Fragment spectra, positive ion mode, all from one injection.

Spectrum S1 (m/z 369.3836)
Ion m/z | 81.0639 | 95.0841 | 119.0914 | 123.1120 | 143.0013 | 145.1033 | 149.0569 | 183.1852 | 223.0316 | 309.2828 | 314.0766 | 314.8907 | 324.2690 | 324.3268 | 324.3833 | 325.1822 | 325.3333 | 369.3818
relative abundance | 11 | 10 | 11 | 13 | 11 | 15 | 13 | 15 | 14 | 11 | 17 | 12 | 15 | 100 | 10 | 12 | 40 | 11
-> C23H49N2O+; most likely C23H48N2O as [M+H]+. No structure assigned. RT 493 s.

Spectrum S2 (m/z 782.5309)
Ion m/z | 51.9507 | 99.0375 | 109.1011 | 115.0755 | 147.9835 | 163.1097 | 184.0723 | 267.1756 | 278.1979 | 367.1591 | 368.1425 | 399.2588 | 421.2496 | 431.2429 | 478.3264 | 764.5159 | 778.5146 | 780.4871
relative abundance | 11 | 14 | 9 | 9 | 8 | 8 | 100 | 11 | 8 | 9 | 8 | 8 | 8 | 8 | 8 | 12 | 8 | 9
assignment | - | - | C8H13+ | C6H11O2+ | - | - | - | C19H23O+ | C13H28NO5+ | - | - | - | C24H38O4P+ | - | C24H49NO6P+ | - | - | -
-> Tentative composition C43H77NO9P+. RT 554 s.

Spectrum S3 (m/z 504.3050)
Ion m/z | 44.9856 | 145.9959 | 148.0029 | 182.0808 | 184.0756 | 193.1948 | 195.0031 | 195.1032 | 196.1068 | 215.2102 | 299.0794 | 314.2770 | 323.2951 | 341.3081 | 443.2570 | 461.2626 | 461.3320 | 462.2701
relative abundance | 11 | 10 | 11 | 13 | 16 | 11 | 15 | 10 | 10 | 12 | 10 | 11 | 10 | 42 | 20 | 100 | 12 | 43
assignment | - | - | - | C9H12NO3+ | - | C14H25+ | C3H9NaO6P+ | C14H13N+• | - | - | - | - | C21H39O2+ | - | - | C21H43NaO7P+ (loss of C2H5N) | - | -
-> Likely the lipid LPE 18:0 (C23H48NO7P, [M+Na]+). RT 443 s.

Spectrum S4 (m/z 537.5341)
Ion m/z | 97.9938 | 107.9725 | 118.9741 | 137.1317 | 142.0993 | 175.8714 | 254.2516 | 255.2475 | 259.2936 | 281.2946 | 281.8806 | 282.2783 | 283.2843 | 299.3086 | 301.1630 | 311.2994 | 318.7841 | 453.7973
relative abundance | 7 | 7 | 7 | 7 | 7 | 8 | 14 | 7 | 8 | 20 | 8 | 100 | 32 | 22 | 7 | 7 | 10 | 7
assignment | - | - | - | C10H17+ | - | - | - | - | - | C18H37N2+ | - | C18H36NO+ | - | - | - | - | - | -
-> Tentative composition C34H69N2O2+. RT 641 s.
Chance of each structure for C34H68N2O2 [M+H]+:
N-[2-(hexadecanoylamino)ethyl]hexadecanamide, CCCCCCCCCCCCCCCC(=O)NCCNC(=O)CCCCCCCCCCCCCCC: 29%
2-hexyl-N-[2-(2-hexyldecanoylamino)ethyl]decanamide, CCCCCCCCC(CCCCCC)C(=O)NCCNC(=O)C(CCCCCC)CCCCCCCC: 5%
none of these: 66%

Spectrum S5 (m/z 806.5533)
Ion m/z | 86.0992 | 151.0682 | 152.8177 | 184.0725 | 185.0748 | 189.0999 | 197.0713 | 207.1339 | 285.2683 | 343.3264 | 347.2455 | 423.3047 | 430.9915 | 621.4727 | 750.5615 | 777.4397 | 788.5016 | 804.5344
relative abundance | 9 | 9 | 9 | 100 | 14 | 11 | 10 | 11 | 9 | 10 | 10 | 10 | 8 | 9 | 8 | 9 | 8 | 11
assignment | - | - | - | - | - | - | - | - | - | - | C21H33NO3+• | - | - | C37H65O7+ | C40H81NO9P+ (loss of C2O2) | - | - | -
-> Tentative composition C42H81NO11P+. Class: Glycerophospholipids. RT 528 s.

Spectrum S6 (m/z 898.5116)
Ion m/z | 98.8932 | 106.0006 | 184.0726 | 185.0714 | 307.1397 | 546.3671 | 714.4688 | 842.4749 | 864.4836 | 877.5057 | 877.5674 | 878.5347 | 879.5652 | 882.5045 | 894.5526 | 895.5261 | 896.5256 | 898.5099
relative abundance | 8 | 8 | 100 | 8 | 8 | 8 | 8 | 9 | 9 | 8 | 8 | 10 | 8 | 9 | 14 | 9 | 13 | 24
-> No annotation. RT 445 s.

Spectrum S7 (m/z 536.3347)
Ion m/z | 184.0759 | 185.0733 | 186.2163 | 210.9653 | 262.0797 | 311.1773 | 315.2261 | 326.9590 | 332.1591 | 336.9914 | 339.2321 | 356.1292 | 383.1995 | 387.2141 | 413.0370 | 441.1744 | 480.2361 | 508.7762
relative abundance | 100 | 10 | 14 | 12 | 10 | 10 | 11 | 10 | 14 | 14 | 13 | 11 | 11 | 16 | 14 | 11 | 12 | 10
assignment | - | - | - | - | - | - | - | - | - | - | C23H31O2+ | - | - | C16H36O8P+ | - | - | - | -
-> Tentative composition C26H51NO8P+. Class: Glycerophospholipids. RT 357 s.

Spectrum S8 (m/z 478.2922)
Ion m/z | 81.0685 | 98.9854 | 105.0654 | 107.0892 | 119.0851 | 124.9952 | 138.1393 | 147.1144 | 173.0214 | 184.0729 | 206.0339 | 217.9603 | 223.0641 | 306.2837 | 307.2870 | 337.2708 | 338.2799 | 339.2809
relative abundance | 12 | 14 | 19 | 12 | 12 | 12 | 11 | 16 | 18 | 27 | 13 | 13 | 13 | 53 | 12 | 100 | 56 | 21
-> The ion is C23H45NO7P+. RT 393 s.

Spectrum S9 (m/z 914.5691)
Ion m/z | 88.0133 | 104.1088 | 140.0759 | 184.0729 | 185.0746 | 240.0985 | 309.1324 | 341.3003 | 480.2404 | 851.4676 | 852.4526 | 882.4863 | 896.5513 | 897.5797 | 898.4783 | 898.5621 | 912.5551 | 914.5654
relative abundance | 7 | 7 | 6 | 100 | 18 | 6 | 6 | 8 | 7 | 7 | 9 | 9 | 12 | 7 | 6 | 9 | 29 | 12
assignment | - | - | - | - | - | C8H19NO5P+ | C16H21O6+ | - | C28H34NO6+ | - | - | - | - | - | - | - | - | precursor
-> Tentative composition C48H85NO13P+. This scan alone may not settle the call. RT 468 s.
Chance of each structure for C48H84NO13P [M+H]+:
CCCCCC(O)C=CC1C(O)CC(O)C1CC(=O)CCCCC(=O)OCC(COP(=O)([O-])OCC[N+](C)(C)C)OC(=O)CCCCCCCCCCc1oc(CCC)c(C)c1C: 6%
CCCCCC(O)C=CC1C(O)CC(O)C1CC(=O)CCCCC(=O)OC(COC(=O)CCCCCCCCCCc1oc(CCC)c(C)c1C)COP(=O)([O-])OCC[N+](C)(C)C: 6%
CCCCCC(O)C=CC1OC(O)CC(O)C1CC=CCCCC(=O)OC(COC(=O)CCCCCCCCCCc1oc(CCC)c(C)c1C)COP(=O)([O-])OCC[N+](C)(C)C: 6%
CCCCCc1oc(CCCCCCCCC(=O)OCC(COP(=O)([O-])OCC[N+](C)(C)C)OC(=O)CCCCC(=O)CC2C(O)CC(O)C2C=CC(O)CCCCC)c(C)c1C: 3%
CCCCCc1oc(CCCCCCCCC(=O)OC(COC(=O)CCCCC(=O)CC2C(O)CC(O)C2C=CC(O)CCCCC)COP(=O)([O-])OCC[N+](C)(C)C)c(C)c1C: 3%
none of these: 76%

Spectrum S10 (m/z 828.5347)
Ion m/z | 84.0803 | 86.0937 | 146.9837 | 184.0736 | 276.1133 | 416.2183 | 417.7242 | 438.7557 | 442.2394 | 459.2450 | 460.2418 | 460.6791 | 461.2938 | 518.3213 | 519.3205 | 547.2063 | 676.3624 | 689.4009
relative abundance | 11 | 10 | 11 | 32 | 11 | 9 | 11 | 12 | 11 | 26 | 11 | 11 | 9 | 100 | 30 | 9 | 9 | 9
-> Low-mass fragments fit 84.0803 C5H10N+. RT 403 s.

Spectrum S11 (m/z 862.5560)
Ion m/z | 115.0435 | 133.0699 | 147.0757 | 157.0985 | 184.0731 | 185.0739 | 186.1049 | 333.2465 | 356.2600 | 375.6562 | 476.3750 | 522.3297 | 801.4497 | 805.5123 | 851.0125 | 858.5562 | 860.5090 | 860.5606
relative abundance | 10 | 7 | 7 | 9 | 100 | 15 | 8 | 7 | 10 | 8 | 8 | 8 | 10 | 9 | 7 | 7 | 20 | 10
assignment | - | - | - | - | - | - | - | - | C23H34NO2+ | - | C29H50NO4+ | - | - | - | - | - | - | -
-> Tentative composition C48H81NO10P+. RT 500 s.
Chance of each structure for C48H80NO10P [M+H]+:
CCC=CCC=CCC(O)C=CC=CCC=CCCCC(=O)OC(COC(=O)CCCCCCCCCCc1oc(CCC)c(C)c1C)COP(=O)([O-])OCC[N+](C)(C)C: 4%
CCC=CC(O)CC=CC=CCC=CCC=CCCCC(=O)OC(COC(=O)CCCCCCCCCCc1oc(CCC)c(C)c1C)COP(=O)([O-])OCC[N+](C)(C)C: 3%
none of these: 93%

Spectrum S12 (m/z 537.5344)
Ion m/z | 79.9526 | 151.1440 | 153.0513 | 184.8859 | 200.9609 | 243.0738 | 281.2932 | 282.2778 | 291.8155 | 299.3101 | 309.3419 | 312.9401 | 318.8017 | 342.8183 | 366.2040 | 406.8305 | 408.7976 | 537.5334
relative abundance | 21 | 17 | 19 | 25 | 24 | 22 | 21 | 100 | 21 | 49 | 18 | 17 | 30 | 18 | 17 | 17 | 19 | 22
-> Tentative composition C34H69N2O2+. Much of the strong signal is not assigned to this ion. RT 639 s.

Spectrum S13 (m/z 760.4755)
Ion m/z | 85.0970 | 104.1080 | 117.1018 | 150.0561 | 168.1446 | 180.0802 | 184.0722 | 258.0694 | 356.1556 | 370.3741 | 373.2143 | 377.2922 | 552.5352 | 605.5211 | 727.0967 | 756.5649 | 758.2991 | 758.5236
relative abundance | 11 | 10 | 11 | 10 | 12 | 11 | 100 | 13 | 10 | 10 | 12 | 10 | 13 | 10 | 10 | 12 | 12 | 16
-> Low-mass fragments fit 117.1018 C5H13N2O+, 104.1080 C5H14NO+. RT 504 s.

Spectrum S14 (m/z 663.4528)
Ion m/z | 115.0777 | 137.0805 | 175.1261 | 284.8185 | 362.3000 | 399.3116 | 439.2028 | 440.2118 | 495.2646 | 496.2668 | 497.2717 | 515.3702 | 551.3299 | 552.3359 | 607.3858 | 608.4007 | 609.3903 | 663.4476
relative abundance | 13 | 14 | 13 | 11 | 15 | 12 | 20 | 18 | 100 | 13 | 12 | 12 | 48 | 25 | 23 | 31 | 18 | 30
assignment | - | - | - | - | - | - | C26H32O4P+ | C26H33O4P+• | C30H40O4P+ | - | - | C39H47+ | C34H48O4P+ | C34H49O4P+• | - | C38H57O4P+• | - | precursor
-> [M+H]+ of C42H63O4P; probably Tris(2,4-di-tert-butylphenyl)phosphate, CC(C)(C)c1ccc(OP(=O)(Oc2ccc(C(C)(C)C)cc2C(C)(C)C)Oc2ccc(C(C)(C)C)cc2C(C)(C)C)c(C(C)(C)C)c1 or a near isomer. Class: Organic phosphoric acids and derivatives. RT 572 s.
Chance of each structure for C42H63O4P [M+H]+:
Tris(2,4-di-tert-butylphenyl)phosphate, CC(C)(C)c1ccc(OP(=O)(Oc2ccc(C(C)(C)C)cc2C(C)(C)C)Oc2ccc(C(C)(C)C)cc2C(C)(C)C)c(C(C)(C)C)c1: 43%
tris(2,6-ditert-butylphenyl) phosphate, CC(C)(C)c1cccc(C(C)(C)C)c1OP(=O)(Oc1c(C(C)(C)C)cccc1C(C)(C)C)Oc1c(C(C)(C)C)cccc1C(C)(C)C: 5%
none of these: 52%

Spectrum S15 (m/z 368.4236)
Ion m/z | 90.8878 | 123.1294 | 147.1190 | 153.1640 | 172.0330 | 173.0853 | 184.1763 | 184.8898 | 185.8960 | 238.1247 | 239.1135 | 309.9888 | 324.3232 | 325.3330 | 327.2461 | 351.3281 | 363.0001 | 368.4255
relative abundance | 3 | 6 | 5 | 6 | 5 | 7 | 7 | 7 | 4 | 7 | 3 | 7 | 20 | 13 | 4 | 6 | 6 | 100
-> Tentative composition C25H54N+. This scan alone may not settle the call. RT 622 s.

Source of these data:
Organism or sample type: Mus musculus
Acquired on: maXis
Preparation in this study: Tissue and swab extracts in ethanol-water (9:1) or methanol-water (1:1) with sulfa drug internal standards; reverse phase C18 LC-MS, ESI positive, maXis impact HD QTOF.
Genotype: specific pathogen free
Method: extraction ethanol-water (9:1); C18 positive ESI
Health: healthy
Extract: ethanol-water (9:1)
Sex: female
Project: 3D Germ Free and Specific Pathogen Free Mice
